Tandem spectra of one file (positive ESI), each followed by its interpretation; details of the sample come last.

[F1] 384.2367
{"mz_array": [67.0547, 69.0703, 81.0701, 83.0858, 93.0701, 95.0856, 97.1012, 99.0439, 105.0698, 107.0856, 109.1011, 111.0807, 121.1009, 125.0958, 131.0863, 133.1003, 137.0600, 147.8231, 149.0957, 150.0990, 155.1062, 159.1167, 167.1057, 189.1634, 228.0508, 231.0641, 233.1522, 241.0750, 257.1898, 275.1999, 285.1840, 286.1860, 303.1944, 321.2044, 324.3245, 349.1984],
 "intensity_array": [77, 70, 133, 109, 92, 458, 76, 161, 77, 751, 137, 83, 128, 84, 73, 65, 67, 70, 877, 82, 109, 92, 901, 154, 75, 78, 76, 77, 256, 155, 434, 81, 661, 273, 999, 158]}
Ion C20H34NO6+, likely [M+NH4]+ of C20H30O6; structure open. (p = 0.97). Retention 8.6 min.
Peaks:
  67.0547 C5H7+
  69.0703 C5H9+
  81.0701 C6H9+
  83.0858 C6H11+
  93.0701 C7H9+
  95.0856 C7H11+
  97.1012 C7H13+
  99.0439 C5H7O2+
  105.0698 C8H9+
  107.0856 C8H11+
  109.1011 C8H13+
  111.0807 C7H11O+
  121.1009 C9H13+
  125.0958 C8H13O+
  131.0863 C10H11+
  133.1003 C10H13+
  137.0600 C8H9O2+
  149.0957 C10H13O+
  155.1062 C9H15O2+
  159.1167 C12H15+
  167.1057 C10H15O2+
  189.1634 C14H21+
  228.0508 C9H10NO6+
  233.1522 C15H21O2+
  257.1898 C18H25O+
  275.1999 C18H27O2+
  285.1840 C19H25O2+
  303.1944 C19H27O3+
  321.2044 C19H29O4+
  349.1984 C20H29O5+

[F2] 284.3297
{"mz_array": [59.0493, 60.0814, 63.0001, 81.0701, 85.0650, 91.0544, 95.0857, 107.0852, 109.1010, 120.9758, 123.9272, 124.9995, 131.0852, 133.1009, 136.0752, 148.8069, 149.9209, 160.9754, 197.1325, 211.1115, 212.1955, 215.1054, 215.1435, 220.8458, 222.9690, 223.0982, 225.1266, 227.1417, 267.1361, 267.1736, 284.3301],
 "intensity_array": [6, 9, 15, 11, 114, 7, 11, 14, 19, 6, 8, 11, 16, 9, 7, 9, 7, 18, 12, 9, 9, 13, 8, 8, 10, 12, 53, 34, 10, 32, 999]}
Tentative composition C19H42N+. This scan alone may not settle the call. Retention 8.7 min.

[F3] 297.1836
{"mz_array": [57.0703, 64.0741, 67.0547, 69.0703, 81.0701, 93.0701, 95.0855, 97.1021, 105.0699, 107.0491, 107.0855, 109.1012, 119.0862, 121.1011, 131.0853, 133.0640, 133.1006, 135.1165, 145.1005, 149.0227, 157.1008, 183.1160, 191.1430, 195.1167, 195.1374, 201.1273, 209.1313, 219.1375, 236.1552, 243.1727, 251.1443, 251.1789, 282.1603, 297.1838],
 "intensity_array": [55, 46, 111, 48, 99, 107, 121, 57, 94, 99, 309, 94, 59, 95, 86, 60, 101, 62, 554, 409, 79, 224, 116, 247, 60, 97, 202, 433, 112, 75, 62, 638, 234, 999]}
Tentative composition C20H25O2+. This scan alone may not settle the call. (p = 0.85). Retention 8.8 min.
Peaks:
  57.0703 C4H9+
  67.0547 C5H7+
  69.0703 C5H9+
  81.0701 C6H9+
  93.0701 C7H9+
  95.0855 C7H11+
  105.0699 C8H9+
  107.0491 C7H7O+
  107.0855 C8H11+
  109.1012 C8H13+
  119.0862 C9H11+
  121.1011 C9H13+
  131.0853 C10H11+
  133.0640 C9H9O+
  133.1006 C10H13+
  135.1165 C10H15+
  145.1005 C11H13+
  157.1008 C12H13+
  183.1160 C14H15+
  191.1430 C13H19O+
  195.1167 C15H15+
  195.1374 C12H19O2+
  201.1273 C14H17O+
  209.1313 C16H17+
  219.1375 C14H19O2+
  236.1552 C18H20+•
  243.1727 C17H23O+
  251.1789 C19H23+
  282.1603 C19H22O2+•
  297.1838 precursor

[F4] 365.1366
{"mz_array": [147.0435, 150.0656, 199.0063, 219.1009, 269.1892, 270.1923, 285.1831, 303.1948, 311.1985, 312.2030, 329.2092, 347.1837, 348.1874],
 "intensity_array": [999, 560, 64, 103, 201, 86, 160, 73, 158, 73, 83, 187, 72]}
Tentative composition C20H22NaO5+. This ion alone may not settle the call. (p = 0.65). Retention 8.9 min.
Peaks:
  147.0435 C9H7O2+
  219.1009 C13H15O3+

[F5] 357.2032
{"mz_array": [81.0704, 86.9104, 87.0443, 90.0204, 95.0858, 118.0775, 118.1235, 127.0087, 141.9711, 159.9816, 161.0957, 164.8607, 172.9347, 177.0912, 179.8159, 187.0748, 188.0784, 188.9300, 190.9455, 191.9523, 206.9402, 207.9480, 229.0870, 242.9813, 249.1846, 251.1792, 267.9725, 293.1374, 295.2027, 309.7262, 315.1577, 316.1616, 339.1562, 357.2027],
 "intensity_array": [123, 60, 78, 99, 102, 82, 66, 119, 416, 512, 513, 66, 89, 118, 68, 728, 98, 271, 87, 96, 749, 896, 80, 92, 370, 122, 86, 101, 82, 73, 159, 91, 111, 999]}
Tentative composition C20H30NaO4+. This scan alone may not settle the call. Retention 9.0 min.

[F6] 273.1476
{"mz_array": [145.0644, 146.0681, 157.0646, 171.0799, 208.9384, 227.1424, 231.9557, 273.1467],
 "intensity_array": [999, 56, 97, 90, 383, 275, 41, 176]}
Tentatively CC1(C(=O)O)CCCC2(C)c3ccccc3C(=O)CC12 (C17H20O3, [M+H]+). Class: Prenol lipids. (p = 0.51). Retention 9.0 min.
Peaks:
  145.0644 C10H9O+
  157.0646 C11H9O+
  171.0799 C12H11O+
  227.1424 C16H19O+
  273.1467 precursor
Ranked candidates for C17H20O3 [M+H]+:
  CC1(C(=O)O)CCCC2(C)c3ccccc3C(=O)CC12: 0.51
  CC1(C(=O)O)CCCC2(C)c3ccccc3CC(=O)C12: 0.07
  not listed: 0.42

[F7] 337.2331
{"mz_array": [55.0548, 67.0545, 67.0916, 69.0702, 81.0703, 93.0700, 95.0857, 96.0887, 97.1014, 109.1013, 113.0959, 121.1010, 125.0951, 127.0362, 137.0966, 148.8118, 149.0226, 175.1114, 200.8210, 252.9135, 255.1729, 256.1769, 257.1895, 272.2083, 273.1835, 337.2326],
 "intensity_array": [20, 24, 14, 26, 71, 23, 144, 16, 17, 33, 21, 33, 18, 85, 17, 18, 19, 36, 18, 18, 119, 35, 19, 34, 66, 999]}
Tentative composition C18H34NaO4+. This scan alone may not settle the call. (p = 0.72). Retention 9.1 min.
Peaks:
  55.0548 C4H7+
  67.0545 C5H7+
  69.0702 C5H9+
  81.0703 C6H9+
  93.0700 C7H9+
  95.0857 C7H11+
  97.1014 C7H13+
  109.1013 C8H13+
  113.0959 C7H13O+
  121.1010 C9H13+
  125.0951 C8H13O+
  127.0362 C4H8NaO3+
  137.0966 C9H13O+
  175.1114 C12H15O+
  337.2326 precursor

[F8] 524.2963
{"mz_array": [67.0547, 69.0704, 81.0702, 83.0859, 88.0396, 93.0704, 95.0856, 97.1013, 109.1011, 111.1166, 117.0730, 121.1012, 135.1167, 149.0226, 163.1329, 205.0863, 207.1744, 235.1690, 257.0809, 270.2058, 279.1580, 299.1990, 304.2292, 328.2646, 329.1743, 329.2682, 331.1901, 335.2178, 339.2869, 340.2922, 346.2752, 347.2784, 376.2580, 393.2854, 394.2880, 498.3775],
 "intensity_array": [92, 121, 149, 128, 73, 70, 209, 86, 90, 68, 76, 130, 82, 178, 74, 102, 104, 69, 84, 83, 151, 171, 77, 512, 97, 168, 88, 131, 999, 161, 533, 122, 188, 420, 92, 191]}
A weak lead: LPS 18:1, C24H46NO9P, [M+H]+. (p = 0.58). Retention 9.3 min.
Peaks:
  67.0547 C5H7+
  69.0704 C5H9+
  81.0702 C6H9+
  83.0859 C6H11+
  88.0396 C3H6NO2+
  93.0704 C7H9+
  95.0856 C7H11+
  97.1013 C7H13+
  109.1011 C8H13+
  111.1166 C8H15+
  121.1012 C9H13+
  135.1167 C10H15+
  149.0226 C8H5O3+
  163.1329 C8H19O3+
  205.0863 C12H13O3+
  207.1744 C14H23O+
  235.1690 C15H23O2+
  257.0809 C15H13O4+
  270.2058 C15H28NO3+
  279.1580 C16H23O4+
  299.1990 C13H32O5P+
  328.2646 C22H34NO+
  339.2869 C21H39O3+
  346.2752 C22H36NO2+
  376.2580 C23H36O4+•

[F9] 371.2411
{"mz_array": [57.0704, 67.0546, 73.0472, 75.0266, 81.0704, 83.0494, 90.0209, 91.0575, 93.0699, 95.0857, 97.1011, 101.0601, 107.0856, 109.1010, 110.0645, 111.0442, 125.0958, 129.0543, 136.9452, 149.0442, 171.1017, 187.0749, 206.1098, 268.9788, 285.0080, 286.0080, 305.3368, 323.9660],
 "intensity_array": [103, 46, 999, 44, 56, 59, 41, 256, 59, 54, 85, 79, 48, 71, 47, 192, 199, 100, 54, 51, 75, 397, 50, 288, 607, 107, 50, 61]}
By mass alone: 171.1017 C9H15O3+, 111.0442 C6H7O2+, 109.1010 C8H13+, 101.0601 C5H9O2+, 97.1011 C7H13+, 95.0857 C7H11+, 93.0699 C7H9+, 83.0494 C5H7O+, 81.0704 C6H9+, 57.0704 C4H9+. Retention 9.3 min.

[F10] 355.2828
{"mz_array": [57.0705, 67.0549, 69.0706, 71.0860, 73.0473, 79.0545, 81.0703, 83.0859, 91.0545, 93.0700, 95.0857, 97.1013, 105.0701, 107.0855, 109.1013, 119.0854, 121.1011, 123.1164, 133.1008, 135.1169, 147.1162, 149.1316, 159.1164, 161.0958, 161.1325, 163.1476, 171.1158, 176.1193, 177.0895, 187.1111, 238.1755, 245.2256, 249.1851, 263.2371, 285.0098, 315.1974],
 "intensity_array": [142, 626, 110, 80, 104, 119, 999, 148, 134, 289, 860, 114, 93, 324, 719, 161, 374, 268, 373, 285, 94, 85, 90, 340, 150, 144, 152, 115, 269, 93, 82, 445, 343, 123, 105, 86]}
Ion C21H39O4+, likely [M+H]+ of C21H38O4; structure open. (p = 0.91). Retention 9.4 min.
Peaks:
  57.0705 C4H9+
  67.0549 C5H7+
  69.0706 C5H9+
  71.0860 C5H11+
  79.0545 C6H7+
  81.0703 C6H9+
  83.0859 C6H11+
  91.0545 C7H7+
  93.0700 C7H9+
  95.0857 C7H11+
  97.1013 C7H13+
  105.0701 C8H9+
  107.0855 C8H11+
  109.1013 C8H13+
  119.0854 C9H11+
  121.1011 C9H13+
  123.1164 C9H15+
  133.1008 C10H13+
  135.1169 C10H15+
  147.1162 C11H15+
  149.1316 C11H17+
  159.1164 C12H15+
  161.0958 C11H13O+
  161.1325 C12H17+
  163.1476 C12H19+
  171.1158 C13H15+
  176.1193 C12H16O+•
  187.1111 C13H15O+
  245.2256 C18H29+
  263.2371 C18H31O+

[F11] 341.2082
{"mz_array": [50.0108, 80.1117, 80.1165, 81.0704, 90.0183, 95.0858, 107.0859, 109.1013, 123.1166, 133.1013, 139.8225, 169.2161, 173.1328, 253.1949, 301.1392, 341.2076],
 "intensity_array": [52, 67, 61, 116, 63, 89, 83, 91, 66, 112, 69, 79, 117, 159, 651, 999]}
Tentative composition C20H30NaO3+. This scan alone may not settle the call. Retention 9.6 min.

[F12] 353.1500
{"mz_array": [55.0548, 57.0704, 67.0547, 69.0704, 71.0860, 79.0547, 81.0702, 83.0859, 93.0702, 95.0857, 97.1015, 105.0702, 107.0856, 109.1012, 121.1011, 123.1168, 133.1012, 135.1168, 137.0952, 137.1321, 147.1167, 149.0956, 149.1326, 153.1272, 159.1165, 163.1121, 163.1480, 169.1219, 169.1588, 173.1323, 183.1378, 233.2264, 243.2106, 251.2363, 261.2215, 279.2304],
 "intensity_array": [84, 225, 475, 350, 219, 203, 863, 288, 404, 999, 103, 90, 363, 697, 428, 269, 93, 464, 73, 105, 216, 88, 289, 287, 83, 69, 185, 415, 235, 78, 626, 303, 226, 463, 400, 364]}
Tentative composition C20H26KO3+. (p = 0.86). Retention 9.7 min.
Peaks:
  55.0548 C4H7+
  57.0704 C4H9+
  67.0547 C5H7+
  69.0704 C5H9+
  71.0860 C5H11+
  79.0547 C6H7+
  81.0702 C6H9+
  83.0859 C6H11+
  93.0702 C7H9+
  95.0857 C7H11+
  97.1015 C7H13+
  105.0702 C8H9+
  107.0856 C8H11+
  109.1012 C8H13+
  121.1011 C9H13+
  123.1168 C9H15+
  133.1012 C10H13+
  135.1168 C10H15+
  137.0952 C9H13O+
  137.1321 C10H17+
  147.1167 C11H15+
  149.0956 C10H13O+
  149.1326 C11H17+
  153.1272 C10H17O+
  159.1165 C12H15+
  163.1121 C11H15O+
  163.1480 C12H19+
  169.1219 C10H17O2+
  169.1588 C11H21O+
  173.1323 C13H17+
  183.1378 C11H19O2+

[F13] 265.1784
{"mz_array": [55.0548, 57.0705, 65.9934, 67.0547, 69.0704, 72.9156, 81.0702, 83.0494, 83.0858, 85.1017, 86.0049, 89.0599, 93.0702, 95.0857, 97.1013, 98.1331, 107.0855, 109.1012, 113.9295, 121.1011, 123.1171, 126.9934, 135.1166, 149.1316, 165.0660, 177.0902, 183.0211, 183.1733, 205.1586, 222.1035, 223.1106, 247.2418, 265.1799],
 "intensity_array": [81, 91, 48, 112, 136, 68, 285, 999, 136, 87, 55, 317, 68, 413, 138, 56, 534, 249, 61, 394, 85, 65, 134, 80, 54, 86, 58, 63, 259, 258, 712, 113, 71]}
Tentative composition C16H25O3+. May be an in-source fragment. (p = 0.86). Retention 9.8 min.
Peaks:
  55.0548 C4H7+
  57.0705 C4H9+
  67.0547 C5H7+
  69.0704 C5H9+
  81.0702 C6H9+
  83.0494 C5H7O+
  83.0858 C6H11+
  85.1017 C6H13+
  93.0702 C7H9+
  95.0857 C7H11+
  97.1013 C7H13+
  107.0855 C8H11+
  109.1012 C8H13+
  121.1011 C9H13+
  123.1171 C9H15+
  135.1166 C10H15+
  149.1316 C11H17+
  177.0902 C11H13O2+
  183.1733 C12H23O+
  205.1586 C14H21O+
  265.1799 precursor

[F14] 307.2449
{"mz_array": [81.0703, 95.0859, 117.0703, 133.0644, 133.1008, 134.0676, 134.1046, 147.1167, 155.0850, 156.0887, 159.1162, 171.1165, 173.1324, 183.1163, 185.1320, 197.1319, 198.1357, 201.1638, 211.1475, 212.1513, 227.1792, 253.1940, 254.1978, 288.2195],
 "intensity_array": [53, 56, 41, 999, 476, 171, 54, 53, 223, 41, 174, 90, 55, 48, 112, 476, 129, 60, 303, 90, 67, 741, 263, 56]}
Ion C19H32NO2+, likely [M+NH4]+ of C19H28O2; structure open. What was isolated is the M+1 isotope of that ion. (p = 0.84). Retention 9.8 min.

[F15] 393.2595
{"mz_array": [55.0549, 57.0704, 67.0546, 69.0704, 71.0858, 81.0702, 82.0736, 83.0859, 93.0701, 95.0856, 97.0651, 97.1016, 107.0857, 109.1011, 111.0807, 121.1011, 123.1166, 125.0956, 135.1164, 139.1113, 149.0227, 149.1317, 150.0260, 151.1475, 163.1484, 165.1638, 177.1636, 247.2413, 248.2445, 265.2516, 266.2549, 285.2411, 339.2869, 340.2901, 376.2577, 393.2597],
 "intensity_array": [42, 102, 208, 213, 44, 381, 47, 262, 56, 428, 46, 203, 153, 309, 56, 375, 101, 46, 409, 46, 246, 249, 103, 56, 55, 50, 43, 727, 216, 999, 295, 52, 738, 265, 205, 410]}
By mass alone: 163.1484 C12H19+, 151.1475 C11H19+, 149.1317 C11H17+, 135.1164 C10H15+, 123.1166 C9H15+, 121.1011 C9H13+, 111.0807 C7H11O+, 109.1011 C8H13+, 107.0857 C8H11+, 97.1016 C7H13+, 95.0856 C7H11+, 93.0701 C7H9+, 83.0859 C6H11+, 81.0702 C6H9+, 69.0704 C5H9+, 67.0546 C5H7+, 57.0704 C4H9+. Retention 9.8 min.

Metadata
Listed for the study as a whole: Bacteria, Fungi
Mass spectrometer: Q Exactive Plus
Study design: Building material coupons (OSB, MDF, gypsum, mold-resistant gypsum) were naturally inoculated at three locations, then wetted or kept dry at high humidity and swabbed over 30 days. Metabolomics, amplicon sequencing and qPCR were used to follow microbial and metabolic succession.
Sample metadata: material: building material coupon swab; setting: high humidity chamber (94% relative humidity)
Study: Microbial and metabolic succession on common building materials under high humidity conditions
